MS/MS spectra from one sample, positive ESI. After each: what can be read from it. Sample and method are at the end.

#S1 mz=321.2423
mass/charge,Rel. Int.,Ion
55.055,489,C4H7+
67.055,96,C5H7+
69.071,199,C5H9+
81.071,222,C6H9+
93.071,162,C7H9+
95.086,180,C7H11+
97.102,999,C7H13+
105.070,125,C8H9+
107.086,158,C8H11+
109.102,142,C8H13+
119.086,144,C9H11+
121.102,94,C9H13+
125.096,198,C8H13O+
135.117,104,C10H15+
143.107,366,C8H15O2+
147.117,87,C11H15+
303.232,171,C20H31O2+ (H2O lost)
321.242,318,C20H33O3+ precursor
What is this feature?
Ion formula probably C20H33O3+. CE 27.5.

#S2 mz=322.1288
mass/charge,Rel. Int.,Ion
61.029,48,C2H5O2+
69.034,122,C4H5O+
73.029,44,C3H5O2+
81.034,30,
85.029,143,C4H5O2+
97.029,61,C5H5O2+
115.055,47,C9H7+
130.066,53,C9H8N+
132.081,97,C9H10N+
142.065,340,C10H8N+
143.073,81,
144.081,159,C10H10N+
147.044,40,C9H7O2+
158.060,40,C10H8NO+
160.076,975,C10H10NO+
322.129,999,C16H20NO6+ precursor
Best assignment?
C16H20NO6+; most likely C16H19NO6 as [M+H]+. No structure assigned. CE 27.5.

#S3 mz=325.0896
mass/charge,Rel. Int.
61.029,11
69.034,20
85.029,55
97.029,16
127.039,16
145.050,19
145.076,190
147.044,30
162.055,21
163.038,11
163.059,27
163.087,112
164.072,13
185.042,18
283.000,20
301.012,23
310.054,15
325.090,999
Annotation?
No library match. No formula scored well. Small ions: 145.076 C9H9N2+, 145.050 C6H9O4+, 127.039 C6H7O3+, 97.029 C5H5O2+. CE 27.5.

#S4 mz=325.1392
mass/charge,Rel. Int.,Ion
57.034,31,
69.034,154,C4H5O+
71.050,46,C4H7O+
81.034,176,C5H5O+
99.045,66,C5H7O2+
118.065,57,C8H8N+
137.060,36,
145.076,80,C9H9N2+
147.092,88,C9H11N2+
173.071,130,C10H9N2O+
175.087,53,C10H11N2O+
191.082,999,C10H11N2O2+ from *n1c(=O)c(=O)[nH]c2cc(C)c(C)cc21
192.085,41,
307.129,300,C15H19N2O5+ (H2O lost)
325.139,208,C15H21N2O6+ precursor
Which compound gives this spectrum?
[M+H]+ of C15H20N2O6, probably Quinoxalinedione + 2Methyl +, Cc1cc2[nH]c(=O)c(=O)n(CC(O)C(O)C(O)CO)c2cc1C. CE 27.5.
Chance of each structure for C15H20N2O6 [M+H]+: 0.83 Quinoxalinedione + 2Methyl +, Cc1cc2[nH]c(=O)c(=O)n(CC(O)C(O)C(O)CO)c2cc1C; 0.17 not listed

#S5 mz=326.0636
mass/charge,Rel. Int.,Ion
84.081,38,C5H10N+
85.029,77,C4H5O2+
98.985,899,H4O4P+
119.019,32,
129.055,34,
131.019,29,
156.975,78,
164.011,60,C4H7NO4P+
174.987,58,
198.985,40,
224.964,34,
270.970,37,
326.064,999,C10H17NO9P+ precursor
Identity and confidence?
Ion formula probably C10H17NO9P+. CE 27.5.

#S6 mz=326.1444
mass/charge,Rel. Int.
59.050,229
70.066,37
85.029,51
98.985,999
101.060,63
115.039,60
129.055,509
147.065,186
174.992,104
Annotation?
C12H24NO9+; most likely C12H20O9 as [M+NH4]+. No structure assigned. Some main peaks are unassigned, so the spectrum may be mixed. CE 27.5.

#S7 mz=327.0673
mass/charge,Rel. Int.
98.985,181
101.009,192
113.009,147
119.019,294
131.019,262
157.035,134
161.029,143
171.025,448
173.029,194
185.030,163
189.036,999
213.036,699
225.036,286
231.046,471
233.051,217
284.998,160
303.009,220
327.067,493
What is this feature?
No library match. Candidate ion formulas, none certain: C9H15N2O11+, score 0.32. CE 27.5.

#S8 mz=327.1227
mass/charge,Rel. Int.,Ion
98.985,299,
137.060,151,C8H9O2+
161.060,126,C10H9O2+
165.070,63,C13H9+
188.047,136,C11H8O3+•
193.065,78,C14H9O+
203.070,206,C12H11O3+
210.067,64,C14H10O2+•
221.060,121,C15H9O2+
225.091,142,C15H13O2+
253.086,167,C16H13O3+ (C3H6O2 lost)
267.101,111,C17H15O3+ (C2H4O2 lost)
277.085,46,C18H13O3+ (CH6O2 lost)
280.073,47,C17H12O4+•
285.112,156,C17H17O4+ (C2H2O lost)
295.096,98,C18H15O4+ (CH4O lost)
309.112,132,C19H17O4+ (H2O lost)
327.122,999,C19H19O5+ precursor
What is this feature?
Ion formula C19H19O5+; adduct and structure open. CE 27.5.

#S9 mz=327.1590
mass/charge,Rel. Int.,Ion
79.055,67,C6H7+
91.055,76,C7H7+
98.985,999,
103.055,151,C8H7+
105.070,63,C8H9+
107.050,686,C7H7O+
115.054,55,C9H7+
131.049,52,C9H7O+
135.080,76,C9H11O+
137.060,110,C8H9O2+
143.086,50,C11H11+
149.060,51,C9H9O2+
151.076,54,C9H11O2+
163.075,658,C10H11O2+
164.083,113,C10H12O2+•
174.992,116,
188.083,53,
203.107,180,C13H15O2+
What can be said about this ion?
Ion formula C20H23O4+; adduct and structure open. CE 27.5.

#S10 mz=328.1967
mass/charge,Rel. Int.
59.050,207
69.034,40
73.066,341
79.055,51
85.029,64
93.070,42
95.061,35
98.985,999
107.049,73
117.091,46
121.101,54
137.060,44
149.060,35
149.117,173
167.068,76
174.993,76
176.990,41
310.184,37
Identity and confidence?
C13H30NO8+; most likely C13H26O8 as [M+NH4]+. No structure assigned. Some main peaks are unassigned, so the spectrum may be mixed. CE 27.5.

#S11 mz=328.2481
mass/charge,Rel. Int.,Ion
55.055,113,C4H7+
67.055,203,C5H7+
69.071,79,C5H9+
79.055,169,C6H7+
81.071,176,C6H9+
91.055,127,C7H7+
93.071,180,C7H9+
95.086,170,C7H11+
98.985,999,
105.070,172,C8H9+
107.086,170,C8H11+
109.102,159,C8H13+
119.086,145,C9H11+
121.101,114,C9H13+
131.086,94,C10H11+
133.101,112,C10H13+
145.102,116,C11H13+
159.117,100,C12H15+
Which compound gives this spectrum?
C18H34NO4+; most likely C18H30O4 as [M+NH4]+. No structure assigned. CE 27.5.

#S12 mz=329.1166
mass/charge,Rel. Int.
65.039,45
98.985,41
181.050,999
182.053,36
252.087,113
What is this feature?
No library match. Candidate ion formulas, none certain: C14H21N2O5S+, score 0.46. CE 27.5.

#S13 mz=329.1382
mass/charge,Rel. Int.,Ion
85.029,105,C4H5O2+
98.985,999,
102.047,105,C8H6+•
115.055,97,C9H7+
121.065,120,C8H9O+
133.029,103,C8H5O2+
137.060,588,C8H9O2+
147.044,119,C9H7O2+
149.060,156,C9H9O2+
161.060,123,C10H9O2+
162.068,237,C10H10O2+•
163.039,146,C9H7O3+
175.076,211,C11H11O2+
177.055,138,C10H9O3+
239.107,103,C16H15O2+ (C3H6O3 lost)
267.102,122,C17H15O3+ (C2H6O2 lost)
297.076,311,
299.128,447,C18H19O4+ (CH2O lost)
Best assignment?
Ion formula probably C19H21O5+. CE 27.5.

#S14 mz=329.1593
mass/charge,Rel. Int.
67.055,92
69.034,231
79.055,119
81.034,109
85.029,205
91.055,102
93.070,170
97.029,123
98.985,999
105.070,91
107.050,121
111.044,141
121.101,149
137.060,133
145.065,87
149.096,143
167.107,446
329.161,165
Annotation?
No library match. No formula scored well. Precursor loses C6H10O5 to 167.107, C6H12O6 to 149.096. Small ions: 149.096 C10H13O+, 121.101 C9H13+, 111.044 C6H7O2+, 107.050 C7H7O+, 105.070 C8H9+, 97.029 C5H5O2+, 93.070 C7H9+, 91.055 C7H7+, 79.055 C6H7+. CE 27.5.

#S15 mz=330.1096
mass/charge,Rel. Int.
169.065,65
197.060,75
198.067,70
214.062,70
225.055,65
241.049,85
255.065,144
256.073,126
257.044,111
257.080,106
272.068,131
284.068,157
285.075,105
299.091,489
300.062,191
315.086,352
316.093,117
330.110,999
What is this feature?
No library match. No formula scored well. Precursor loses C2H6O to 284.068, C5H8O4 to 198.067. CE 27.5.

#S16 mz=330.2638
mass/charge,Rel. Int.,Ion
55.055,266,C4H7+
67.055,712,C5H7+
69.071,256,C5H9+
79.055,297,C6H7+
81.071,593,C6H9+
87.045,320,C4H7O2+
91.055,220,C7H7+
93.070,385,C7H9+
95.086,387,C7H11+
98.985,999,
109.102,406,C8H13+
173.118,367,C9H17O3+
240.042,305,
270.089,249,
277.216,253,C18H29O2+ (2 H2O + NH3 lost)
286.047,362,
298.081,286,
301.070,870,
What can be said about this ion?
Ion formula C18H36NO4+; adduct and structure open. CE 27.5.

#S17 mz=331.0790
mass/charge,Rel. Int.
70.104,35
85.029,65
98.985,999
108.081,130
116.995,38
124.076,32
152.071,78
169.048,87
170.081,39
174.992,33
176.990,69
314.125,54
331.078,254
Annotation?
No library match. No formula scored well. Small ions: 152.071 C8H10NO2+, 108.081 C7H10N+. CE 27.5.

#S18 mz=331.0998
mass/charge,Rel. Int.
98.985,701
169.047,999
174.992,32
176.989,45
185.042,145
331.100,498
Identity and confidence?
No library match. Candidate ion formulas, none certain: C12H20NaO9+, score 0.51. If right, neutral C12H20O9, [M+Na]+. Under C12H20NaO9+: fragments: 185.042 C6H10NaO5+, 169.047 C6H10NaO4+. Precursor loses C6H10O4 to 185.042, C6H10O5 to 169.047. CE 27.5.

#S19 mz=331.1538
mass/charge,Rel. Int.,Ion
91.055,414,C7H7+
98.985,509,
119.049,200,C8H7O+
129.070,196,C10H9+
137.060,966,C8H9O2+
149.060,172,C9H9O2+
151.075,999,C9H11O2+
163.075,259,C10H11O2+
165.070,158,C13H9+
167.085,188,C13H11+
189.091,340,C12H13O2+
195.081,284,C14H11O+
223.075,181,
227.107,350,C15H15O2+
253.086,180,C16H13O3+ (C3H10O2 lost)
255.101,326,C16H15O3+ (C3H8O2 lost)
285.112,200,C17H17O4+ (C2H6O lost)
287.128,398,C17H19O4+ (C2H4O lost)
Which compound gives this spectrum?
C19H23O5+; most likely C19H22O5 as [M+H]+. No structure assigned. CE 27.5.

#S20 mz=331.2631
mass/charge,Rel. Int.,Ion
55.055,265,C4H7+
67.055,375,C5H7+
69.071,330,C5H9+
79.055,307,C6H7+
81.071,743,C6H9+
93.070,708,C7H9+
95.086,999,C7H11+
105.070,438,C8H9+
107.086,807,C8H11+
109.102,439,C8H13+
119.086,567,C9H11+
121.101,741,C9H13+
133.101,354,C10H13+
135.117,450,C10H15+
147.117,278,C11H15+
149.132,314,C11H17+
161.133,269,C12H17+
331.263,836,C22H35O2+ precursor
Identity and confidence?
Tentatively the lipid FA 22:4;O (C22H36O3, [M+H-H2O]+). CE 27.5.

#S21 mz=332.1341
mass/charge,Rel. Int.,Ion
69.034,74,C4H5O+
85.029,90,C4H5O2+
97.029,38,
106.066,50,C7H8N+
108.081,999,C7H10N+
123.068,45,
124.076,173,C7H10NO+
134.060,123,C8H8NO+
136.076,130,C8H10NO+
152.071,708,C8H10NO2+
170.081,92,C8H12NO3+
314.124,387,C14H20NO7+ (H2O lost)
332.135,464,C14H22NO8+ precursor
What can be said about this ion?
[M+H]+ of C14H21NO8; a weak lead is Pyridoxine + O-Hex, Cc1ncc(COC2OC(CO)C(O)C(O)C2O)c(CO)c1O or something close to it. CE 27.5.
Chance of each structure for C14H21NO8 [M+H]+: 0.24 Pyridoxine + O-Hex, Cc1ncc(COC2OC(CO)C(O)C(O)C2O)c(CO)c1O; 0.06 Cc1ncc(COCC2OC(O)C(O)C(O)C2O)c(CO)c1O; 0.04 Cc1ncc(COC2(CO)OC(CO)C(O)C2O)c(CO)c1O; 0.66 not listed

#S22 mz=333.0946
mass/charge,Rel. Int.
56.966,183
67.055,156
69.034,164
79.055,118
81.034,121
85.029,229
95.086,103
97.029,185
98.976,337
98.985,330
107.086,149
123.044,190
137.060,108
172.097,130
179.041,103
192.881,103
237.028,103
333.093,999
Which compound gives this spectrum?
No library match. No formula scored well. Small ions: 172.097 C8H14NO3+, 123.044 C7H7O2+, 107.086 C8H11+, 97.029 C5H5O2+, 95.086 C7H11+, 85.029 C4H5O2+, 79.055 C6H7+. CE 27.5.

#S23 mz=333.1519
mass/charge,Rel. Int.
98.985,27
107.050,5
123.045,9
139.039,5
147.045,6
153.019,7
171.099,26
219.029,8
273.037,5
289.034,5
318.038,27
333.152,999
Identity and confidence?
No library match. No formula scored well. Precursor loses C6H10O5 to 171.099. Small ions: 139.039 C7H7O3+, 123.045 C7H7O2+, 107.050 C7H7O+. CE 27.5.

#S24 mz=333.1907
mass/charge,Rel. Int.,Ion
57.071,453,C4H9+
69.034,446,C4H5O+
69.071,273,C5H9+
71.050,337,C4H7O+
81.034,233,C5H5O+
85.029,973,C4H5O2+
85.065,329,C5H9O+
93.070,265,C7H9+
97.029,292,C5H5O2+
107.086,250,C8H11+
127.039,186,C6H7O3+
127.112,230,C8H15O+
135.117,305,C10H15+
153.018,269,C7H5O4+
153.128,354,C10H17O+
171.138,956,C10H19O2+
219.029,367,
318.037,999,
Which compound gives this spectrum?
Ion formula C16H29O7+; adduct and structure open. CE 27.5.

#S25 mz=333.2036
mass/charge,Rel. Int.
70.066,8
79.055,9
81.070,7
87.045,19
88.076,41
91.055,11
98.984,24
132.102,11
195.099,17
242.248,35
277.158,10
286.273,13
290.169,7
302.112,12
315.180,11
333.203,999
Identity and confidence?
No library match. No formula scored well. Small ions: 132.102 C6H14NO2+, 91.055 C7H7+, 88.076 C4H10NO+, 87.045 C4H7O2+, 81.070 C6H9+, 79.055 C6H7+, 70.066 C4H8N+. CE 27.5.

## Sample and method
Source given for the study: Schisandra chinensis
MS platform: Q Exactive
Title: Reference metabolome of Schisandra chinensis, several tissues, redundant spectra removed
